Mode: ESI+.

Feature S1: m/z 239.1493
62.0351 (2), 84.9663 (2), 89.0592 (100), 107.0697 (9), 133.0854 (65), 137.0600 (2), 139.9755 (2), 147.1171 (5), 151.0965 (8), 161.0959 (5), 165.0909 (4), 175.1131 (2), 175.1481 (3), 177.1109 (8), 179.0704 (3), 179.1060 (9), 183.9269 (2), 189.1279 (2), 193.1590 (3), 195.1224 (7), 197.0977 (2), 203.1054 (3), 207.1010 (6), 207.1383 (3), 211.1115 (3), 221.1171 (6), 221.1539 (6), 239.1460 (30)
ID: Tentatively pentaethylene glycol, OCCOCCOCCOCCOCCO (C10H22O6, [M+H]+). Class: Organooxygen compounds. Estimated probability 0.59. Retention 7.5 min.
Annotated peaks: 89.0592: C4H9O2+; 107.0697: C4H11O3+; 133.0854: C6H13O3+; 151.0965: C6H15O4+ loss of C4H8O2; 177.1109: C8H17O4+ loss of C2H6O2; 195.1224: C8H19O5+ loss of C2H4O; 239.1460: C10H23O6+ (precursor)
Candidates for C10H22O6 [M+H]+, with the chance of each: 0.59 pentaethylene glycol, OCCOCCOCCOCCOCCO; 0.41 other

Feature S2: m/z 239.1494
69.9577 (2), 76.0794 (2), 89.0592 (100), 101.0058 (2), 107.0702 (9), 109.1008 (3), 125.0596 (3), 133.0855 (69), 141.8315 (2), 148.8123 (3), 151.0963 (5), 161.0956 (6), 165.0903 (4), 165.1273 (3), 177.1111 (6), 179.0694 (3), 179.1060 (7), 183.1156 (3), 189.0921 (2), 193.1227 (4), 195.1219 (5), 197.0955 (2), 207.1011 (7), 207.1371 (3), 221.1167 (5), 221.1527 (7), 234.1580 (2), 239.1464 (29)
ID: Tentatively pentaethylene glycol, OCCOCCOCCOCCOCCO (C10H22O6, [M+H]+). Class: Organooxygen compounds. Estimated probability 0.59. Retention 8.2 min.
Annotated peaks: 89.0592: C4H9O2+; 107.0702: C4H11O3+; 133.0855: C6H13O3+; 151.0963: C6H15O4+ loss of C4H8O2; 177.1111: C8H17O4+ loss of C2H6O2; 195.1219: C8H19O5+ loss of C2H4O; 239.1464: C10H23O6+ (precursor)
Candidates for C10H22O6 [M+H]+, with the chance of each: 0.59 pentaethylene glycol, OCCOCCOCCOCCOCCO; 0.41 other

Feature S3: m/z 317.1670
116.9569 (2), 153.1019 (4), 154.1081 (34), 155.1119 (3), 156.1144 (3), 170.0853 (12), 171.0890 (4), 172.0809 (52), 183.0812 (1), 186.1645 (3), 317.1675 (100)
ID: By mass alone: 154.1081 C6H12N5+, 153.1019 C8H13N2O+. Retention 9.3 min.

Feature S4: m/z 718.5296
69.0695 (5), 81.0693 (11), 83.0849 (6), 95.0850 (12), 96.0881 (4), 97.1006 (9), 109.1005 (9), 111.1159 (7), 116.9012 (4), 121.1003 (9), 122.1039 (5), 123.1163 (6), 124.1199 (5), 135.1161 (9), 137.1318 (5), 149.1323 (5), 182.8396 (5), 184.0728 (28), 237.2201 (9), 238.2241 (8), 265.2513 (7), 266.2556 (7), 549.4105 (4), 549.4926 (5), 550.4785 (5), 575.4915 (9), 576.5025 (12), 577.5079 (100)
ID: Tentative composition C35H76NO13+. This scan alone may not settle the call. Retention 9.7 min.

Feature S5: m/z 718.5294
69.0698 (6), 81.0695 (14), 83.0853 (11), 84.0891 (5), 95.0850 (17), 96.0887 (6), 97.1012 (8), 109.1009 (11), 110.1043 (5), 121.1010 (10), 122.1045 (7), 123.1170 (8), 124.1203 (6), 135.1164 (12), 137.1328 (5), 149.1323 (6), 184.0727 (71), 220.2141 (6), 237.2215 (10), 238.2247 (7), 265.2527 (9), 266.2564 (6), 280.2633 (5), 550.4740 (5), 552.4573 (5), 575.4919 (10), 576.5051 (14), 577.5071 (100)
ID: Losses from the precursor: C2H8NO4P to 577.5071. By mass alone: 149.1323 C11H17+, 135.1164 C10H15+, 121.1010 C9H13+, 109.1009 C8H13+, 97.1012 C7H13+, 95.0850 C7H11+, 83.0853 C6H11+, 81.0695 C6H9+, 69.0698 C5H9+. Retention 10.0 min.

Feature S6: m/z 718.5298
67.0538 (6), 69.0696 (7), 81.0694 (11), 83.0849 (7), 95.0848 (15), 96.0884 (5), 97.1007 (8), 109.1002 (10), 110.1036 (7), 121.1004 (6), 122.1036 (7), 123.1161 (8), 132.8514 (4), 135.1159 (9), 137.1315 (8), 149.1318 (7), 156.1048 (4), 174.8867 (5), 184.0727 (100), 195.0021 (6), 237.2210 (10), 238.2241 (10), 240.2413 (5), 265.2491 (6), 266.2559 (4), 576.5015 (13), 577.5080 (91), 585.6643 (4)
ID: Losses from the precursor: C2H8NO4P to 577.5080. By mass alone: 149.1318 C11H17+, 137.1315 C10H17+, 135.1159 C10H15+, 123.1161 C9H15+, 121.1004 C9H13+, 109.1002 C8H13+, 97.1007 C7H13+, 95.0848 C7H11+, 83.0849 C6H11+, 81.0694 C6H9+, 69.0696 C5H9+, 67.0538 C5H7+. Retention 10.5 min.

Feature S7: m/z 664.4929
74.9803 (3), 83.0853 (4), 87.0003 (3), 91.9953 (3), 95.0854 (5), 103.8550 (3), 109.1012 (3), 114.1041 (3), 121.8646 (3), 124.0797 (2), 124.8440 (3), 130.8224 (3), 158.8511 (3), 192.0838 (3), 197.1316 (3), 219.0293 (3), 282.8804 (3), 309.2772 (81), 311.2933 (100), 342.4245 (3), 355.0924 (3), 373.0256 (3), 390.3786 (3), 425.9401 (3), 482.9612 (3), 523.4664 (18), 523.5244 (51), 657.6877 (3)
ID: Composition C35H71NO8P+; not identified further. Class: Glycerophospholipids. This scan alone may not settle the call. Estimated probability 0.98. Retention 10.5 min.
Annotated peaks: 95.0854: C7H11+; 309.2772: C20H37O2+; 311.2933: C20H39O2+

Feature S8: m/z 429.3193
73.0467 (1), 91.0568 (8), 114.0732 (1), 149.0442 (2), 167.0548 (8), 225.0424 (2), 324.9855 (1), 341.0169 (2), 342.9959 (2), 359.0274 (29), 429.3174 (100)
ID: Likely siloxane background ion. Estimated probability 0.95. Retention 10.9 min.

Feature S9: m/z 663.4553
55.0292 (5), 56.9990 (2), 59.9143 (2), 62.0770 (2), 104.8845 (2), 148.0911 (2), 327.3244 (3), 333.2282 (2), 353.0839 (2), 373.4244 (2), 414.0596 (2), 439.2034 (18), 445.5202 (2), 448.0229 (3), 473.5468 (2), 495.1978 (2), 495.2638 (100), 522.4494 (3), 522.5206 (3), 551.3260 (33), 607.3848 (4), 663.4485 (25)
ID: [M+H]+ of C42H63O4P; a weak lead is Tris(2,4-di-tert-butylphenyl)phosphate, CC(C)(C)c1ccc(OP(=O)(Oc2ccc(C(C)(C)C)cc2C(C)(C)C)Oc2ccc(C(C)(C)C)cc2C(C)(C)C)c(C(C)(C)C)c1 or something close to it. This scan alone may not settle the call. Estimated probability 0.60. Retention 11.0 min.
Annotated peaks: 495.2638: C30H40O4P+; 551.3260: C34H48O4P+; 663.4485: C42H64O4P+ (precursor)
Candidates for C42H63O4P [M+H]+, with the chance of each: 0.34 Tris(2,4-di-tert-butylphenyl)phosphate, CC(C)(C)c1ccc(OP(=O)(Oc2ccc(C(C)(C)C)cc2C(C)(C)C)Oc2ccc(C(C)(C)C)cc2C(C)(C)C)c(C(C)(C)C)c1; 0.66 other

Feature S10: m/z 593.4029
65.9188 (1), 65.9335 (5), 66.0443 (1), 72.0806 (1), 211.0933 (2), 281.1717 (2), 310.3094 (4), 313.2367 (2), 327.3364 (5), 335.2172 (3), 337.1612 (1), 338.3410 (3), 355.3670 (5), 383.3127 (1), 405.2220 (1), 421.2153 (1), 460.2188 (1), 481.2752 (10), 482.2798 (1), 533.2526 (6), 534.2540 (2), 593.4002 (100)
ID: Composition C32H58NaO8+; not identified further. This scan alone may not settle the call. Retention 11.3 min.

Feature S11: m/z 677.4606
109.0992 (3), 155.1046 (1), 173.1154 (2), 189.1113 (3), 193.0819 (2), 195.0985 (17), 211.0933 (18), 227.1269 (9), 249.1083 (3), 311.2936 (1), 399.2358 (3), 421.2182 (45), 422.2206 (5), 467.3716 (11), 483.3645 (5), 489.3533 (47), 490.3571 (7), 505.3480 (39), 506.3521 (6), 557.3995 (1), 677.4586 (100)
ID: Tentative composition C37H66NaO9+. Retention 11.3 min.
Annotated peaks: 189.1113: C9H17O4+; 195.0985: C9H16NaO3+; 211.0933: C9H16NaO4+; 227.1269: C12H19O4+; 249.1083: C12H18NaO4+; 399.2358: C21H35O7+; 421.2182: C21H34NaO7+; 467.3716: C28H51O5+; 489.3533: C28H50NaO5+; 505.3480: C28H50NaO6+; 677.4586: C37H66NaO9+ (precursor)

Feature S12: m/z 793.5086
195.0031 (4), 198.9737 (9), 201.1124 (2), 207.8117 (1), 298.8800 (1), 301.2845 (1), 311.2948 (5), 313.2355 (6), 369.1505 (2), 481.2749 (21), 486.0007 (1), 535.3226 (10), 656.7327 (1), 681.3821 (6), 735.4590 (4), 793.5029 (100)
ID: Likely formula C42H74O12 ([M+Na]+, ion C42H74NaO12+). Estimated probability 0.73. Retention 11.4 min.
Annotated peaks: 313.2355: C18H33O4+; 369.1505: C16H26NaO8+; 481.2749: C24H42NaO8+; 793.5029: C42H74NaO12+ (precursor)
Candidates for C42H74O12 [M+Na]+, with the chance of each: 0.10 CCCCC(CC)COC(=O)CCCCC(=O)OCC(C)COC(=O)CCCCC(=O)OCC(C)COC(=O)CCCCC(=O)OCC(CC)CCCC (in silico); 0.90 other

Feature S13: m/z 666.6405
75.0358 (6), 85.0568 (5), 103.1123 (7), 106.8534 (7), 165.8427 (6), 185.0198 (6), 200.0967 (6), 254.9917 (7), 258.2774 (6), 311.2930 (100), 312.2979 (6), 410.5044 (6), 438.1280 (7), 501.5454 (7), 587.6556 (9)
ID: Tentative composition C42H84NO4+. Estimated probability 0.75. Retention 11.5 min.
Annotated peaks: 258.2774: C16H36NO+; 311.2930: C20H39O2+
Candidates for C42H84NO4 [M]+, with the chance of each: 0.10 dimethylbis[2-(octadecanoyloxy)ethyl]azanium, CCCCCCCCCCCCCCCCCC(=O)OCC[N+](C)(C)CCOC(=O)CCCCCCCCCCCCCCCCC; 0.90 other

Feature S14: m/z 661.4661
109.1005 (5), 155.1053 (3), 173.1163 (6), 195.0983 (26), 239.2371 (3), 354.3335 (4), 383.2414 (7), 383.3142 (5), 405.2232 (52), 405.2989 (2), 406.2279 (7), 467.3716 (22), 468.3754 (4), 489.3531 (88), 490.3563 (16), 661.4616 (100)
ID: Tentative composition C37H66NaO8+. Retention 11.7 min.
Annotated peaks: 109.1005: C8H13+; 173.1163: C9H17O3+; 195.0983: C9H16NaO3+; 383.2414: C21H35O6+; 383.3142: C23H43O4+; 405.2232: C21H34NaO6+; 467.3716: C28H51O5+; 489.3531: C28H50NaO5+; 661.4616: C37H66NaO8+ (precursor)

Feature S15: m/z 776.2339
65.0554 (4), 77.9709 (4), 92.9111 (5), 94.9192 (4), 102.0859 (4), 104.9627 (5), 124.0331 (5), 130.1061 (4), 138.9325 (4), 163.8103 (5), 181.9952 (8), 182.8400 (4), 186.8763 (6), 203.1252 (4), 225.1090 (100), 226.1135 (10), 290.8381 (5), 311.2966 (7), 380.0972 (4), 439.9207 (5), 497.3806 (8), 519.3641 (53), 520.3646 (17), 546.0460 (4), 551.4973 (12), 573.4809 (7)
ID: Likely siloxane background ion. This scan alone may not settle the call. Estimated probability 0.93. Retention 11.7 min.

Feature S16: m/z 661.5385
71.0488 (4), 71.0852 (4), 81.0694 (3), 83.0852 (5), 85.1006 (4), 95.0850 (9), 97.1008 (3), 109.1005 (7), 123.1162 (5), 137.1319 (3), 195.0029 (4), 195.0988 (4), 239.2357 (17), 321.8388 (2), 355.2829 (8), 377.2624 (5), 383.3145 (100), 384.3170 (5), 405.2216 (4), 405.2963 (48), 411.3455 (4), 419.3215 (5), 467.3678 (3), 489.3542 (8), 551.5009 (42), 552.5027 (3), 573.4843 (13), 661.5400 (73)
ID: By mass alone: 109.1005 C8H13+, 95.0850 C7H11+, 83.0852 C6H11+. Formula candidates: C39H74NaO6+ (84% of fragment height). Retention 11.9 min.

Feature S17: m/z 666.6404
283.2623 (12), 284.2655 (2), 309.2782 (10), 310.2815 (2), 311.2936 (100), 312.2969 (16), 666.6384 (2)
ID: Tentative composition C42H84NO4+. Estimated probability 0.64. Retention 12.1 min.
Annotated peaks: 283.2623: C18H35O2+; 309.2782: C20H37O2+; 311.2936: C20H39O2+; 666.6384: C42H84NO4+ (precursor)
Candidates for C42H84NO4 [M]+, with the chance of each: 0.30 dimethylbis[2-(octadecanoyloxy)ethyl]azanium, CCCCCCCCCCCCCCCCCC(=O)OCC[N+](C)(C)CCOC(=O)CCCCCCCCCCCCCCCCC; 0.70 other

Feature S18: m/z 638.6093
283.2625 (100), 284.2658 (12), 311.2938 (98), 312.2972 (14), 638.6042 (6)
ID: Tentative composition C40H80NO4+. Estimated probability 0.85. Retention 12.9 min.
Annotated peaks: 283.2625: C18H35O2+; 311.2938: C20H39O2+; 638.6042: C40H80NO4+ (precursor)

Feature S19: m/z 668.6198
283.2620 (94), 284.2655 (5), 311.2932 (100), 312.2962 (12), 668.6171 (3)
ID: Composition C41H82NO5+; not identified further. This scan alone may not settle the call. Estimated probability 0.91. Retention 13.1 min.
Annotated peaks: 283.2620: C18H35O2+; 311.2932: C20H39O2+; 668.6171: C41H82NO5+ (precursor)

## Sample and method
Mass spectrometer: LTQ Orbitrap Elite
Study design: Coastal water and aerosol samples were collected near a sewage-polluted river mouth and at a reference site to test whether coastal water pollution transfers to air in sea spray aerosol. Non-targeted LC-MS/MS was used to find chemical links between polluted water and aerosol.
Sample: run type: blank
Dataset: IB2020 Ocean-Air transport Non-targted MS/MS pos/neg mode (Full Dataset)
